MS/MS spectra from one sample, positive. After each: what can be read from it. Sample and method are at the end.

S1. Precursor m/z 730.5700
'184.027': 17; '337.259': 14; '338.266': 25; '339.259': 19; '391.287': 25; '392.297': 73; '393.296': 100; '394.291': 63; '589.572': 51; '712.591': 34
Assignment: The ion is C41H81NO7P+. A better scan would help confirm this. RT 49.7 min.

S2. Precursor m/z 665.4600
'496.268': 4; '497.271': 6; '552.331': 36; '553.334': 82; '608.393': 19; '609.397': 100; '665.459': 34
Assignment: Best ion formula, uncertain: C42H64O4P+. What was isolated is the M+2 isotope of that ion. RT 50.3 min.

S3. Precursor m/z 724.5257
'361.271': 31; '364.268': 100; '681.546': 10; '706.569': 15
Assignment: Best ion formula, uncertain: C41H75NO7P+. RT 50.6 min.

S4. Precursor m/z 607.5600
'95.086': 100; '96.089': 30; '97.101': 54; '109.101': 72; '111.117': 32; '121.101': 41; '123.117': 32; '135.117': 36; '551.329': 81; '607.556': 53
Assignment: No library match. No confident formula. Fragments with one fitting formula: 135.117 C10H15+, 123.117 C9H15+, 121.101 C9H13+, 111.117 C8H15+, 109.101 C8H13+, 97.101 C7H13+, 95.086 C7H11+. RT 50.7 min.

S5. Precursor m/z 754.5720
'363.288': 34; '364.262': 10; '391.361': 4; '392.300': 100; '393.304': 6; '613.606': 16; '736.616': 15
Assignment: Best ion formula, uncertain: C43H81NO7P+. RT 50.8 min.

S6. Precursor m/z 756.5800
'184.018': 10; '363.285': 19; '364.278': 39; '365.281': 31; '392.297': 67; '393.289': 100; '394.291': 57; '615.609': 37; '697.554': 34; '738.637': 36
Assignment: Best ion formula, uncertain: C43H81NO7P+. What was isolated is the M+2 isotope of that ion. RT 50.9 min.

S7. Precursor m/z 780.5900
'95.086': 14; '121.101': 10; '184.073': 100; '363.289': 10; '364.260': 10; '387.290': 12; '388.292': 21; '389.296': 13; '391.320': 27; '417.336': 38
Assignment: Best ion formula, uncertain: C45H83NO7P+. A better scan would help confirm this. Confidence 0.72. RT 51.0 min.
Peak formulas, by exact mass: 417.336 C27H45O3+; 391.320 C25H43O3+; 387.290 C25H39O3+; 364.260 C18H39NO4P+; 363.289 C23H39O3+; 184.073 C5H15NO4P+; 121.101 C9H13+; 95.086 C7H11+

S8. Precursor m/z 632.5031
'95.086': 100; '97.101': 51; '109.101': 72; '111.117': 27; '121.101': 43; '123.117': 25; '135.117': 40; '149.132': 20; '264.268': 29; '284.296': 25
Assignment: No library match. Formula candidates: C42H66NO3+ 0.57. If C42H66NO3+: peaks explained: 284.296 C18H38NO+, 264.268 C18H34N+, 149.132 C11H17+, 135.117 C10H15+, 123.117 C9H15+, 121.101 C9H13+, 111.117 C8H15+, 109.101 C8H13+, 97.101 C7H13+, 95.086 C7H11+. RT 51.3 min.

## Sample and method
Organism or sample type: Homo sapiens
Acquired on: LTQ Orbitrap Velos
Preparation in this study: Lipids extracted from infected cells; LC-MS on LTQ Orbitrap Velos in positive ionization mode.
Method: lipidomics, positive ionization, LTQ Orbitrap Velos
Time: 48 h post-infection
Material: cells
Strain: 2B4
Treatment: icSARS-CoV delta ORF6 mutant infection
Dose: MOI 5
Data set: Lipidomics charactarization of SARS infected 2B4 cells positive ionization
Tags: proteomics
Repository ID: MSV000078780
